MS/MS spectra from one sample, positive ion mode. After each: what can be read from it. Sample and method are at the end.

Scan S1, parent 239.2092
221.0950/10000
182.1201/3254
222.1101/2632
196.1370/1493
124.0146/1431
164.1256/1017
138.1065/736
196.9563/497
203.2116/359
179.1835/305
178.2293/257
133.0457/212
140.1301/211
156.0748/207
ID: Ion formula C14H27N2O+; adduct and structure open. This scan alone may not settle the call. Much of the strong signal is not assigned to this ion. Observed at 1244 s.

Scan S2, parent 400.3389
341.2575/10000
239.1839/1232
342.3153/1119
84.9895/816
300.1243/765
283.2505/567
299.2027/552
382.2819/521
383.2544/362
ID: Tentative composition C23H46NO4+. Observed at 1246 s.

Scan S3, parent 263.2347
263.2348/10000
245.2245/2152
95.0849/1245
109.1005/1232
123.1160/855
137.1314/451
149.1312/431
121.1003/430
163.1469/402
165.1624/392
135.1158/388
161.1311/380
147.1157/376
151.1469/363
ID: Ion formula C18H31O+; adduct and structure open. Likely class: Fatty Acyls. Observed at 1246 s.
Fragment ions: m/z 263.2348 precursor; m/z 245.2245 C18H29+ loss of H2O; m/z 165.1624 C12H21+ loss of C6H10O; m/z 163.1469 C12H19+; m/z 161.1311 C12H17+; m/z 151.1469 C11H19+; m/z 149.1312 C11H17+; m/z 147.1157 C11H15+; m/z 137.1314 C10H17+; m/z 135.1158 C10H15+; m/z 123.1160 C9H15+; m/z 121.1003 C9H13+; m/z 109.1005 C8H13+; m/z 95.0849 C7H11+

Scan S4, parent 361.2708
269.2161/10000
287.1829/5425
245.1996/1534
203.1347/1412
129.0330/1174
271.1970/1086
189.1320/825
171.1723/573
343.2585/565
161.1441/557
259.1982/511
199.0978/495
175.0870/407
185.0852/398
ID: Ion formula C23H37O3+; adduct and structure open. This scan alone may not settle the call. Much of the strong signal is not assigned to this ion. Observed at 1250 s.

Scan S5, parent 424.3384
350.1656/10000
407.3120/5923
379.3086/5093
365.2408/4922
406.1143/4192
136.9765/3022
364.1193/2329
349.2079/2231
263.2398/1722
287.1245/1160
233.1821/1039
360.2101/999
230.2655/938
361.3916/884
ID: Tentative composition C25H46NO4+. Much of the strong signal is not assigned to this ion. Observed at 1251 s.

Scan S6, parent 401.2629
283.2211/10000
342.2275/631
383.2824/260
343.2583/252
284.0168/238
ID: Tentative composition C23H38NaO4+. Another ion of the same compound would help confirm this. Observed at 1252 s.

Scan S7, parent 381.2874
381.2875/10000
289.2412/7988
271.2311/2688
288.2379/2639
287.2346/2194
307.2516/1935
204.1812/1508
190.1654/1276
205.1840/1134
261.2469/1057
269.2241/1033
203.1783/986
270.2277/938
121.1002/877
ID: Low-mass fragments fit 121.1002 C9H13+. No formula scored well. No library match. Observed at 1254 s.

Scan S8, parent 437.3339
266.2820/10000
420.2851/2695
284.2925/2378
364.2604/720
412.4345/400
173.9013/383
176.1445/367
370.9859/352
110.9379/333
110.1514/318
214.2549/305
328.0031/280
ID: Candidate ion formulas, none certain: C25H45N2O4+, score 0.34. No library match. Observed at 1260 s.

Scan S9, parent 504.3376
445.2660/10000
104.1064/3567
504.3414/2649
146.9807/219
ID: Tentatively the lipid LPC O-16:0 (C24H52NO6P, [M+Na]+). Observed at 1264 s.
Fragment ions: m/z 504.3414 precursor; m/z 445.2660 C21H43NaO6P+ loss of C3H9N; m/z 104.1064 C5H14NO+

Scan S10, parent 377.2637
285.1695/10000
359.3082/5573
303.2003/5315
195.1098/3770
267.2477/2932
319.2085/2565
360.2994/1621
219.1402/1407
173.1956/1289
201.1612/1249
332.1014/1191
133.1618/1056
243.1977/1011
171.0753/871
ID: Ion formula C21H38NaO4+; adduct and structure open. Another ion of the same compound would help confirm this. Observed at 1267 s.

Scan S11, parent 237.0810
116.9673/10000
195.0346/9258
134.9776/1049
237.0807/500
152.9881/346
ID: Likely calcium adduct ion: CaC8H21O3S+. Observed at 1271 s.

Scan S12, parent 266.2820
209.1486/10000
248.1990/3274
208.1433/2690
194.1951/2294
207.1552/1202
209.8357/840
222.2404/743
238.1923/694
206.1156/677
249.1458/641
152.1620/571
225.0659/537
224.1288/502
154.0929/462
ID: Tentative composition C18H36N+. Much of the strong signal is not assigned to this ion. Observed at 1283 s.

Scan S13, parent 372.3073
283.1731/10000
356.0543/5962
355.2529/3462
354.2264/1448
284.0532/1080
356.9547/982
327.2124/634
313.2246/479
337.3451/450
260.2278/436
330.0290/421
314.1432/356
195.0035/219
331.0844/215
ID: Tentative composition C21H42NO4+. Much of the strong signal is not assigned to this ion. Observed at 1287 s.

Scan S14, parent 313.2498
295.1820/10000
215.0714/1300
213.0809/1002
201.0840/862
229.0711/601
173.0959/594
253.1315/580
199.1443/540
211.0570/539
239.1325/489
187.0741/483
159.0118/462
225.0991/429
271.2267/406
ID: Tentative composition C22H33O+. Another ion of the same compound would help confirm this. Much of the strong signal is not assigned to this ion. Observed at 1302 s.

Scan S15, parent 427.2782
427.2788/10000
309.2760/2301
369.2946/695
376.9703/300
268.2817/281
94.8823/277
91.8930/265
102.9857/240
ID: Tentatively the lipid MG 22:5 (C25H40O4, [M+Na]+). Another ion of the same compound would help confirm this. Observed at 1303 s.
Fragment ions: m/z 427.2788 precursor; m/z 309.2760 C20H37O2+

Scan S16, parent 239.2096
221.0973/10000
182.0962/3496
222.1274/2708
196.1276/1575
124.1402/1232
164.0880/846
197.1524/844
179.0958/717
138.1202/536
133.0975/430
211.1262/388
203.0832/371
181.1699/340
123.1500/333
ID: Ion formula C14H27N2O+; adduct and structure open. This scan alone may not settle the call. Much of the strong signal is not assigned to this ion. Observed at 1331 s.

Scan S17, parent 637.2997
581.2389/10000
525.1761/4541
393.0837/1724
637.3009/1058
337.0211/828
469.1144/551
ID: Losses from the precursor: C4H8 to 581.2389. Candidate ion formulas, none certain: C28H46N4NaO11+, score 0.34. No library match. Observed at 1333 s.

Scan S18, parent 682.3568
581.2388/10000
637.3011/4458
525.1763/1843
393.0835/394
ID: Losses from the precursor: C2H7N to 637.3011. Candidate ion formulas, none certain: C31H56NO15+, score 0.22; C35H56NO10S+, score 0.16. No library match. Observed at 1334 s.

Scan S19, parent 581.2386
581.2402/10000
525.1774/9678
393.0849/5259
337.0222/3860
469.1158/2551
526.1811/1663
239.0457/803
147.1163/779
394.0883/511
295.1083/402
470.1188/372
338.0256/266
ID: Losses from the precursor: C4H8 to 525.1774. Low-mass fragments fit 147.1163 C11H15+. No formula scored well. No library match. Observed at 1338 s.

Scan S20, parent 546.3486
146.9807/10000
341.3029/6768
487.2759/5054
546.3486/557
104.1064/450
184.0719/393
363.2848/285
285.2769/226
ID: Likely the lipid LPC 18:0 (C26H54NO7P, [M+Na]+). Observed at 1345 s.
Fragment ions: m/z 546.3486 precursor; m/z 487.2759 C23H45NaO7P+ loss of C3H9N; m/z 341.3029 C21H41O3+; m/z 146.9807 C2H5NaO4P+; m/z 104.1064 C5H14NO+

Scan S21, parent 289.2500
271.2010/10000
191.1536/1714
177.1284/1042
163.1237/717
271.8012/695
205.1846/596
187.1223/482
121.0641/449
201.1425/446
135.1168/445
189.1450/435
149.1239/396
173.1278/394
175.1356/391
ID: Ion formula C20H33O+; adduct and structure open. This scan alone may not settle the call. Much of the strong signal is not assigned to this ion. Observed at 1367 s.

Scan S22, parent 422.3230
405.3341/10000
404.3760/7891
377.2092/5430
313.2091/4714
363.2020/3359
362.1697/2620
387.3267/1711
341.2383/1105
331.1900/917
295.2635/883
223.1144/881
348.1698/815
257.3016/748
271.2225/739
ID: Tentative composition C25H44NO4+. Another ion of the same compound would help confirm this. Much of the strong signal is not assigned to this ion. Observed at 1381 s.

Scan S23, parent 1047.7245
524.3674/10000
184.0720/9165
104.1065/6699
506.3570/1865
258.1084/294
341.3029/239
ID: Ion formula C52H109N2O14P2+; adduct and structure open. Likely class: Glycerophospholipids. Observed at 1413 s.
Fragment ions: m/z 506.3570 C26H53NO6P+; m/z 184.0720 C5H15NO4P+; m/z 104.1065 C5H14NO+

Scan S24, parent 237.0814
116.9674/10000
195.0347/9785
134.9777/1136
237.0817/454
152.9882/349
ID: Likely calcium adduct ion: CaC8H21O3S+. Observed at 1431 s.

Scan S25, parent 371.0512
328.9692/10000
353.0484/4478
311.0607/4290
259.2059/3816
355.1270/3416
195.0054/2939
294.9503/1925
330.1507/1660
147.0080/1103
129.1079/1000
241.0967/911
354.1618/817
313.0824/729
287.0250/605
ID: Reads as metal adduct ion. This scan alone may not settle the call. Observed at 1443 s.

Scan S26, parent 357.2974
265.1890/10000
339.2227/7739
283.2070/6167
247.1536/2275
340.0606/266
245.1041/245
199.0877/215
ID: Ion formula C21H41O4+; adduct and structure open. This scan alone may not settle the call. Much of the strong signal is not assigned to this ion. Observed at 1455 s.

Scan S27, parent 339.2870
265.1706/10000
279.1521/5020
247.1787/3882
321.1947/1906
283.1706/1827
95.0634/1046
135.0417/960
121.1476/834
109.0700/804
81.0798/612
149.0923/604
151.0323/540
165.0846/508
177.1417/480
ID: Ion formula C21H39O3+; adduct and structure open. This scan alone may not settle the call. Much of the strong signal is not assigned to this ion. Observed at 1455 s.

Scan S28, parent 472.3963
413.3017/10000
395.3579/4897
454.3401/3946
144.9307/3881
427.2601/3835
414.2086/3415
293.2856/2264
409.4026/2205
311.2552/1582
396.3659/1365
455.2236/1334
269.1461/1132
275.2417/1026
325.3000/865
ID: Tentative composition C27H54NO5+. This scan alone may not settle the call. Observed at 1458 s.

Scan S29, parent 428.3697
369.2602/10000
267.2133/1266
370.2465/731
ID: Tentative composition C25H50NO4+. This scan alone may not settle the call. Much of the strong signal is not assigned to this ion. Observed at 1460 s.

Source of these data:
Source: Mus musculus
Sample metadata: method: LC-MS/MS lipidomics, HSS T3 column, Velos Orbitrap, positive mode; strain: C57BL/6J; material: lung
Project: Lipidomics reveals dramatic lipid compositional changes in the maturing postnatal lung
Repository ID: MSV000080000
